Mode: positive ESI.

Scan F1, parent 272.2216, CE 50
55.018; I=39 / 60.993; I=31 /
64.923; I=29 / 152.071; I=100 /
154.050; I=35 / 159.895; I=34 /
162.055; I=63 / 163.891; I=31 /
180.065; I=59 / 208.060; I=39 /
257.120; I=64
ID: Tentative composition C15H30NO3+. The spectrum may be mixed. Observed at 0.8 min.

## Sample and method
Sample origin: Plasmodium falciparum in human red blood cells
Acquired on: Thermo Orbitrap Exploris 240
Material: red blood cells
Strain: PfD7-GFP
Dose: 41 µM
Time: 12 h
Health: infected
This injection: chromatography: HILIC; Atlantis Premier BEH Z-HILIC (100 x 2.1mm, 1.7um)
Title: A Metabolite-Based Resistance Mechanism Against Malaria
